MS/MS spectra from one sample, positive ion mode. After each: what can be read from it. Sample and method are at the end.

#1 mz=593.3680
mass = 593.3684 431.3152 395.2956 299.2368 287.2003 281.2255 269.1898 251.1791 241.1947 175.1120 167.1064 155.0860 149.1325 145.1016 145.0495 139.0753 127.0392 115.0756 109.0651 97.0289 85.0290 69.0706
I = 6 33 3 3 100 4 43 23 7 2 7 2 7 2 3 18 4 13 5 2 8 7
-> C33H53O9+; most likely C33H52O9 as [M+H]+. No structure assigned. Likely class: Steroids and steroid derivatives. Eluted at 279 s.
Annotated peaks: 69.0706: C5H9+; 85.0290: C4H5O2+; 109.0651: C7H9O+; 115.0756: C6H11O2+; 139.0753: C8H11O2+; 149.1325: C11H17+; 167.1064: C10H15O2+; 241.1947: C18H25+; 251.1791: C19H23+; 269.1898: C19H25O+; 281.2255: C21H29+; 287.2003: C19H27O2+; 431.3152: C27H43O4+; 593.3684: precursor

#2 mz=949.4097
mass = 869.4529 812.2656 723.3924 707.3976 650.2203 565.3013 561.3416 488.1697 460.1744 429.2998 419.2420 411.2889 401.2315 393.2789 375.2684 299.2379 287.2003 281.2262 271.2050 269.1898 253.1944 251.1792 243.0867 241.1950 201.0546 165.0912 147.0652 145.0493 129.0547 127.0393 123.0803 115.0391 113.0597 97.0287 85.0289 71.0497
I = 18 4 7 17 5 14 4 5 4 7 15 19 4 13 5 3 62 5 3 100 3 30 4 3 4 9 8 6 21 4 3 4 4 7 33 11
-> Tentative composition C44H69O20S+. Eluted at 279 s.
Annotated peaks: 71.0497: C4H7O+; 85.0289: C4H5O2+; 97.0287: C5H5O2+; 129.0547: C6H9O3+; 145.0493: C6H9O4+; 147.0652: C6H11O4+; 165.0912: C10H13O2+; 251.1792: C19H23+; 269.1898: C19H25O+; 281.2262: C21H29+; 287.2003: C19H27O2+; 375.2684: C27H35O+; 393.2789: C27H37O2+; 411.2889: C27H39O3+; 429.2998: C27H41O4+; 561.3416: C32H49O8+; 565.3013: C30H45O10+; 869.4529: C44H69O17+

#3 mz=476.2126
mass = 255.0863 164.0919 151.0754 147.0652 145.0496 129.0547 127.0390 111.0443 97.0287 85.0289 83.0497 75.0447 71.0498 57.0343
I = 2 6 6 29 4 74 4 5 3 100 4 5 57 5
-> Tentatively C=CCc1ccc(OC2OC(COC3OC(C)C(O)C(O)C3O)C(O)C(O)C2O)c(O)c1 or a related isomer (C21H30O11, [M+NH4]+). Likely class: Organooxygen compounds. Eluted at 281 s.
Candidates for C21H30O11 [M+NH4]+, with the chance of each: C=CCc1ccc(OC2OC(COC3OC(C)C(O)C(O)C3O)C(O)C(O)C2O)c(O)c1: 0.11; C=CCc1ccc(O)c(OC2OC(COC3OC(C)C(O)C(O)C3O)C(O)C(O)C2O)c1: 0.07; none of these: 0.82
Annotated peaks: 57.0343: C3H5O+; 71.0498: C4H7O+; 75.0447: C3H7O2+; 83.0497: C5H7O+; 85.0289: C4H5O2+; 111.0443: C6H7O2+; 127.0390: C6H7O3+; 129.0547: C6H9O3+; 145.0496: C6H9O4+; 147.0652: C6H11O4+; 151.0754: C9H11O2+; 164.0919: C6H14NO4+

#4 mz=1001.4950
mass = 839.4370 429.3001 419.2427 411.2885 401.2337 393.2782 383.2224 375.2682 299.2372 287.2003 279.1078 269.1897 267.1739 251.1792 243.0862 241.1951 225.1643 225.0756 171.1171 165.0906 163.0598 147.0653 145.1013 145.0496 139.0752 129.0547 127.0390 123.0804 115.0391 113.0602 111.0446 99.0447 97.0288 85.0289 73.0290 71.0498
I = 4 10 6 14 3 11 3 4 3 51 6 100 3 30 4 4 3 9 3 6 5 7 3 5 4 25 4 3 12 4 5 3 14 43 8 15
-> C49H77O21+; most likely C49H76O21 as [M+H]+. No structure assigned. Likely class: Steroids and steroid derivatives. Eluted at 282 s.
Annotated peaks: 71.0498: C4H7O+; 73.0290: C3H5O2+; 85.0289: C4H5O2+; 97.0288: C5H5O2+; 111.0446: C6H7O2+; 113.0602: C6H9O2+; 115.0391: C5H7O3+; 127.0390: C6H7O3+; 129.0547: C6H9O3+; 145.0496: C6H9O4+; 147.0653: C6H11O4+; 163.0598: C6H11O5+; 165.0906: C10H13O2+; 225.0756: C11H13O5+; 243.0862: C11H15O6+; 251.1792: C19H23+; 269.1897: C19H25O+; 279.1078: C11H19O8+; 287.2003: C19H27O2+; 393.2782: C27H37O2+; 411.2885: C27H39O3+; 419.2427: C24H35O6+; 429.3001: C27H41O4+

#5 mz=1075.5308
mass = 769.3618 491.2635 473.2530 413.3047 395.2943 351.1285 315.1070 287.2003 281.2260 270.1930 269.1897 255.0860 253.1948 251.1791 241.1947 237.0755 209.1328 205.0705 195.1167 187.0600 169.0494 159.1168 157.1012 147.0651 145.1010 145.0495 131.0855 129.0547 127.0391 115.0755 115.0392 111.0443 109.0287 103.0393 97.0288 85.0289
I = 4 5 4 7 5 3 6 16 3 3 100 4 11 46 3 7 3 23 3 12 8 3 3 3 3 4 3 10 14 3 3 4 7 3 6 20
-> C52H83O23+; most likely C52H82O23 as [M+H]+. No structure assigned. Likely class: Steroids and steroid derivatives. Eluted at 285 s.
Annotated peaks: 85.0289: C4H5O2+; 97.0288: C5H5O2+; 109.0287: C6H5O2+; 127.0391: C6H7O3+; 129.0547: C6H9O3+; 145.0495: C6H9O4+; 169.0494: C8H9O4+; 187.0600: C8H11O5+; 205.0705: C8H13O6+; 237.0755: C12H13O5+; 251.1791: C19H23+; 253.1948: C19H25+; 255.0860: C12H15O6+; 269.1897: C19H25O+; 287.2003: C19H27O2+; 315.1070: C14H19O8+; 395.2943: C27H39O2+; 413.3047: C27H41O3+; 491.2635: C27H39O8+; 769.3618: C38H57O16+

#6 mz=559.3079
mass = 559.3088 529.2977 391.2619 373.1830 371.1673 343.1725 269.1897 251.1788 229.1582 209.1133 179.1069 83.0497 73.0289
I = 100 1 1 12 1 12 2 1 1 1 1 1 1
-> Tentative composition C26H48NaO11+. Eluted at 285 s.
Annotated peaks: 73.0289: C3H5O2+; 83.0497: C5H7O+; 179.1069: C11H15O2+; 229.1582: C16H21O+; 251.1788: C19H23+; 269.1897: C19H25O+; 343.1725: C15H28NaO7+; 371.1673: C16H28NaO8+; 373.1830: C16H30NaO8+; 529.2977: C25H46NaO10+; 559.3088: precursor

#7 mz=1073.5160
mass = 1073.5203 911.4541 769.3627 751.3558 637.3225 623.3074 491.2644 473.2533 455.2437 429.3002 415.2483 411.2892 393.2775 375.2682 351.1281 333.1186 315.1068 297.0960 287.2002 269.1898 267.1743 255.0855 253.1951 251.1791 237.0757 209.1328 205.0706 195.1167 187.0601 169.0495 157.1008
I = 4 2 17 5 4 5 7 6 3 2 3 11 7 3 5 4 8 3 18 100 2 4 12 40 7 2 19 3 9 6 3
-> C52H81O23+; most likely C52H80O23 as [M+H]+. No structure assigned. Likely class: Steroids and steroid derivatives. Eluted at 286 s.
Annotated peaks: 169.0495: C8H9O4+; 187.0601: C8H11O5+; 205.0706: C8H13O6+; 237.0757: C12H13O5+; 251.1791: C19H23+; 253.1951: C19H25+; 269.1898: C19H25O+; 287.2002: C19H27O2+; 315.1068: C14H19O8+; 333.1186: C14H21O9+; 351.1281: C14H23O10+; 393.2775: C27H37O2+; 411.2892: C27H39O3+; 473.2533: C27H37O7+; 491.2644: C27H39O8+; 623.3074: C32H47O12+; 637.3225: C33H49O12+; 751.3558: C38H55O15+; 769.3627: C38H57O16+; 1073.5203: precursor

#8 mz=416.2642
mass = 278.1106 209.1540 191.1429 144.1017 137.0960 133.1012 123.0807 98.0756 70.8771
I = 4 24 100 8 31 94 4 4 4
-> C21H38NO7+; most likely C21H34O7 as [M+NH4]+. No structure assigned. Eluted at 289 s.
Annotated peaks: 123.0807: C8H11O+; 133.1012: C10H13+; 137.0960: C9H13O+; 191.1429: C13H19O+; 209.1540: C13H21O2+

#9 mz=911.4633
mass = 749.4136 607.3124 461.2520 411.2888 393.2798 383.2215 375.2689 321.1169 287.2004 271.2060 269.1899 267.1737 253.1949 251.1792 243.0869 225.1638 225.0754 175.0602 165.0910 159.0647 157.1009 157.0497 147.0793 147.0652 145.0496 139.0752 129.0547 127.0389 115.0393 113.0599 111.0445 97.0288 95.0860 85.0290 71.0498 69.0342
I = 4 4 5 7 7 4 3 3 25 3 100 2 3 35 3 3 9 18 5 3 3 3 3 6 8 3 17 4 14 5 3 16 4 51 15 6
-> C46H71O18+; most likely C46H70O18 as [M+H]+. No structure assigned. Likely class: Steroids and steroid derivatives. Eluted at 289 s.
Annotated peaks: 69.0342: C4H5O+; 71.0498: C4H7O+; 85.0290: C4H5O2+; 97.0288: C5H5O2+; 113.0599: C6H9O2+; 115.0393: C5H7O3+; 127.0389: C6H7O3+; 129.0547: C6H9O3+; 145.0496: C6H9O4+; 147.0652: C6H11O4+; 165.0910: C10H13O2+; 175.0602: C7H11O5+; 225.0754: C11H13O5+; 251.1792: C19H23+; 269.1899: C19H25O+; 287.2004: C19H27O2+; 393.2798: C27H37O2+; 411.2888: C27H39O3+; 461.2520: C26H37O7+; 607.3124: C32H47O11+

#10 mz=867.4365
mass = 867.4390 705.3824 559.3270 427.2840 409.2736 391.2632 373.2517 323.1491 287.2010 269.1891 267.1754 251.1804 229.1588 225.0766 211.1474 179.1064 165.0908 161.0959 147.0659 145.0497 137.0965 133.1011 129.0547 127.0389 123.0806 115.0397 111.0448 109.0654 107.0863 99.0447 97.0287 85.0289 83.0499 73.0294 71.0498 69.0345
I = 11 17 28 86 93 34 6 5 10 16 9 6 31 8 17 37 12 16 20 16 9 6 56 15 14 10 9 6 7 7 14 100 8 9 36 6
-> C44H67O17+; most likely C44H66O17 as [M+H]+. No structure assigned. Likely class: Steroids and steroid derivatives. Eluted at 293 s.
Annotated peaks: 69.0345: C4H5O+; 71.0498: C4H7O+; 73.0294: C3H5O2+; 83.0499: C5H7O+; 85.0289: C4H5O2+; 97.0287: C5H5O2+; 99.0447: C5H7O2+; 107.0863: C8H11+; 109.0654: C7H9O+; 111.0448: C6H7O2+; 115.0397: C5H7O3+; 123.0806: C8H11O+; 127.0389: C6H7O3+; 129.0547: C6H9O3+; 133.1011: C10H13+; 137.0965: C9H13O+; 145.0497: C6H9O4+; 147.0659: C6H11O4+; 161.0959: C11H13O+; 165.0908: C10H13O2+; 179.1064: C11H15O2+; 211.1474: C16H19+; 225.0766: C11H13O5+; 229.1588: C16H21O+; 251.1804: C19H23+; 267.1754: C19H23O+; 269.1891: C19H25O+; 287.2010: C19H27O2+; 323.1491: C17H23O6+; 373.2517: C27H33O+; 391.2632: C27H35O2+; 409.2736: C27H37O3+; 427.2840: C27H39O4+; 559.3270: C32H47O8+; 705.3824: C38H57O12+; 867.4390: precursor

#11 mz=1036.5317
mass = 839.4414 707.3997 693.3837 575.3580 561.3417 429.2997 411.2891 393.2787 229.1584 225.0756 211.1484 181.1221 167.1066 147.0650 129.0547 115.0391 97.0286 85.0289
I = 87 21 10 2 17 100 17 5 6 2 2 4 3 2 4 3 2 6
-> Tentatively C=C(CCC1(O)OC2CC3C4CC=C5CC(O)CC(OC6OCC(O)C(OC7OCC(O)C(O)C7O)C6OC6OC(C)C(O)C(O)C6O)C5(C)C4CCC3(C)C2C1C)COC1OC(CO)C(O)C(O)C1O or a related isomer (C49H78O22, [M+NH4]+). Likely class: Steroids and steroid derivatives. Eluted at 295 s.
Annotated peaks: 85.0289: C4H5O2+; 181.1221: C11H17O2+; 229.1584: C16H21O+; 393.2787: C27H37O2+; 411.2891: C27H39O3+; 429.2997: C27H41O4+; 693.3837: C37H57O12+; 707.3997: C38H59O12+; 839.4414: C43H67O16+

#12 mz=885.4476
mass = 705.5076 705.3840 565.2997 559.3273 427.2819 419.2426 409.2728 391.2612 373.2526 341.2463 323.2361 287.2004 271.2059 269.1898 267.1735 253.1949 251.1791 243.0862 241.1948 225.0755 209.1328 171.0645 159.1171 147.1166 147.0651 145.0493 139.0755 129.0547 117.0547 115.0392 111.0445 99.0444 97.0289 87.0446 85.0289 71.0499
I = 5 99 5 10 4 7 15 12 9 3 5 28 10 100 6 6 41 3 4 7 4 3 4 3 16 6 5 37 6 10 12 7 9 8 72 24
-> C44H69O18+; most likely C44H68O18 as [M+H]+. No structure assigned. Likely class: Steroids and steroid derivatives. Eluted at 306 s.
Annotated peaks: 71.0499: C4H7O+; 85.0289: C4H5O2+; 87.0446: C4H7O2+; 97.0289: C5H5O2+; 99.0444: C5H7O2+; 111.0445: C6H7O2+; 115.0392: C5H7O3+; 117.0547: C5H9O3+; 129.0547: C6H9O3+; 139.0755: C8H11O2+; 145.0493: C6H9O4+; 147.0651: C6H11O4+; 225.0755: C11H13O5+; 241.1948: C18H25+; 251.1791: C19H23+; 253.1949: C19H25+; 267.1735: C19H23O+; 269.1898: C19H25O+; 271.2059: C19H27O+; 287.2004: C19H27O2+; 323.2361: C23H31O+; 373.2526: C27H33O+; 409.2728: C27H37O3+; 419.2426: C24H35O6+; 559.3273: C32H47O8+; 565.2997: C30H45O10+; 705.3840: C38H57O12+

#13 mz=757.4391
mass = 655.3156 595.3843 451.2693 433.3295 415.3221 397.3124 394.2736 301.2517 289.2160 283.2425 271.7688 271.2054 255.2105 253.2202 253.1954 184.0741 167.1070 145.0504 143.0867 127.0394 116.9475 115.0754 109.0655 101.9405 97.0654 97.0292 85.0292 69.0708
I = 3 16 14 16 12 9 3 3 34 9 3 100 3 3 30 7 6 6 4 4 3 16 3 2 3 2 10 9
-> C39H65O14+; most likely C39H64O14 as [M+H]+. No structure assigned. Likely class: Steroids and steroid derivatives. Eluted at 314 s.
Annotated peaks: 69.0708: C5H9+; 85.0292: C4H5O2+; 115.0754: C6H11O2+; 127.0394: C6H7O3+; 145.0504: C6H9O4+; 167.1070: C10H15O2+; 253.1954: C19H25+; 271.2054: C19H27O+; 283.2425: C21H31+; 289.2160: C19H29O2+; 397.3124: C27H41O2+; 415.3221: C27H43O3+; 433.3295: C27H45O4+; 451.2693: C25H39O7+; 595.3843: C33H55O9+

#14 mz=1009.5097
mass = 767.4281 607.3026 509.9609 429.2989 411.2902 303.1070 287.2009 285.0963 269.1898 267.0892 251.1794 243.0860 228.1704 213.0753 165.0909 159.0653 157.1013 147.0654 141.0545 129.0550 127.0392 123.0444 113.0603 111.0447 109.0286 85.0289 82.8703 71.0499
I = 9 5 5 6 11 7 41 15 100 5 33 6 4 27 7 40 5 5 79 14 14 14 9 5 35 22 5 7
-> By mass alone: 157.1013 C12H13+, 129.0550 C6H9O3+, 127.0392 C6H7O3+, 123.0444 C7H7O2+, 113.0603 C6H9O2+, 111.0447 C6H7O2+, 109.0286 C6H5O2+, 85.0289 C4H5O2+, 71.0499 C4H7O+. Eluted at 315 s.

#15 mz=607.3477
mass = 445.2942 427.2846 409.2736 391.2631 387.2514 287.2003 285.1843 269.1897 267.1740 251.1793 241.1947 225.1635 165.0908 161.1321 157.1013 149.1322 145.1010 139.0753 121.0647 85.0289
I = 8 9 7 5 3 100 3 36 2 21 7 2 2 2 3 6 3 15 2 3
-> C33H51O10+; most likely C33H50O10 as [M+H]+. No structure assigned. Likely class: Steroids and steroid derivatives. Eluted at 322 s.
Annotated peaks: 139.0753: C8H11O2+; 149.1322: C11H17+; 241.1947: C18H25+; 251.1793: C19H23+; 269.1897: C19H25O+; 287.2003: C19H27O2+; 409.2736: C27H37O3+; 427.2846: C27H39O4+; 445.2942: C27H41O5+

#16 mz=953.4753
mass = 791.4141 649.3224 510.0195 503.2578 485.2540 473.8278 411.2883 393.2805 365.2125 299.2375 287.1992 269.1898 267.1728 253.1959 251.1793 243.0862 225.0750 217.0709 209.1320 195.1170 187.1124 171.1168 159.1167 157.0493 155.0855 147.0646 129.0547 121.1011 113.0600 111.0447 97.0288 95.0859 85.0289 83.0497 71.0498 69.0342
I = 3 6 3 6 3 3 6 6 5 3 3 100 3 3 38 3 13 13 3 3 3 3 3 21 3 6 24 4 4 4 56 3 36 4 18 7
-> Tentative composition C48H73O19+. This ion alone may not settle the call. Eluted at 324 s.
Annotated peaks: 69.0342: C4H5O+; 71.0498: C4H7O+; 85.0289: C4H5O2+; 97.0288: C5H5O2+; 121.1011: C9H13+; 129.0547: C6H9O3+; 147.0646: C6H11O4+; 157.0493: C7H9O4+; 217.0709: C9H13O6+; 225.0750: C11H13O5+; 251.1793: C19H23+; 269.1898: C19H25O+; 365.2125: C24H29O3+; 393.2805: C27H37O2+; 411.2883: C27H39O3+; 503.2578: C35H35O3+; 649.3224: C34H49O12+

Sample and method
Organism: Sansevieria cylindrica
Mass spectrometer: Orbitrap Fusion
Setting: botanical garden, adult live plants
Material: leaf
Dataset: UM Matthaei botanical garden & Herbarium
Keywords: Plant peptides
Repository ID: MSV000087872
